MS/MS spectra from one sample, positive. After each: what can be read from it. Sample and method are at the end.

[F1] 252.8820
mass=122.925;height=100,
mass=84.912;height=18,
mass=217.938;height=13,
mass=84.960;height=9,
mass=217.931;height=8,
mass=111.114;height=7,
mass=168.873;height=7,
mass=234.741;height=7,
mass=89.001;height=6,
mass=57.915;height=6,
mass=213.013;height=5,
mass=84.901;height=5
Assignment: Likely inorganic or metal-containing ion. (p = 0.65). RT = 3.1 min

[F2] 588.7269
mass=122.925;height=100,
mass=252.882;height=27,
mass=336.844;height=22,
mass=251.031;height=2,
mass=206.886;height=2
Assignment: Likely inorganic or metal-containing ion. (p = 0.80). RT = 3.1 min

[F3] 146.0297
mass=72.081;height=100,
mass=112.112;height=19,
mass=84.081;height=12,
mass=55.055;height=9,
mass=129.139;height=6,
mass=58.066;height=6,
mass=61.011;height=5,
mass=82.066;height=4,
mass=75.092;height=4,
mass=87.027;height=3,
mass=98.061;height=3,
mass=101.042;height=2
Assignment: Low-mass fragments fit 58.066 C3H8N+. RT = 3.1 min

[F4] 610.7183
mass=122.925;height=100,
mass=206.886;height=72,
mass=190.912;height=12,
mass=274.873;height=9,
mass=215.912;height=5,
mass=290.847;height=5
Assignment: Likely inorganic or metal-containing ion. (p = 0.80). RT = 3.1 min

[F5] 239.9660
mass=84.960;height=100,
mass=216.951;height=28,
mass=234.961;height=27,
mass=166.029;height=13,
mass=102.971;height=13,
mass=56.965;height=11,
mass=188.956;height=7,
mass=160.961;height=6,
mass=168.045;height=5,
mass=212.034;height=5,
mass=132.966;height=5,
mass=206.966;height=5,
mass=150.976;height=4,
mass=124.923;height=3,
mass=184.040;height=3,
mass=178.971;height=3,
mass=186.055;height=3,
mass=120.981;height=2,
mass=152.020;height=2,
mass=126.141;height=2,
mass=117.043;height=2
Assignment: Likely inorganic or metal-containing ion. (p = 0.80). RT = 3.1 min

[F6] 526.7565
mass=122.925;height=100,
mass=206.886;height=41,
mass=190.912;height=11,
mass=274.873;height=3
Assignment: Likely inorganic or metal-containing ion. (p = 0.80). RT = 3.1 min

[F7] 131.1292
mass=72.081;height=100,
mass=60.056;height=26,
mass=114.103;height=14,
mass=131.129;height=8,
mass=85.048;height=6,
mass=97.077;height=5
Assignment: Likely Agmatine, N=C(N)NCCCCN or a close isomer (C5H14N4, [M+H]+). Likely class: Organonitrogen compounds. (p = 0.81). RT = 3.1 min.
Possible structures for C5H14N4 [M+H]+ (probability): Agmatine, N=C(N)NCCCCN, p=0.45; not listed, p=0.55
Assigned peaks: 131.129 = precursor; 114.103 = C5H12N3+ (NH3 lost); 72.081 = C4H10N+ (CH5N3 lost)

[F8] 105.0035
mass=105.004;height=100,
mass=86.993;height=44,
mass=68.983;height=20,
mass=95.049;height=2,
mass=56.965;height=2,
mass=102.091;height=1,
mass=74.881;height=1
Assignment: Likely magnesium adduct ion: MgCH5O4+. This scan alone may not settle the call. (p = 0.90). RT = 3.1 min

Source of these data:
Source: Arabidopsis thaliana
Mass spectrometer: Q Exactive
Time: 3 h after wounding
Material: leaves
Method: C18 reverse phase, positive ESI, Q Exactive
Treatment: wounding
Extract: methanol-water (1:1)
Setting: far-red enriched light
Genotype: wild type (Col)
Dataset: Athaliana WT mutant 0-6h positive mode
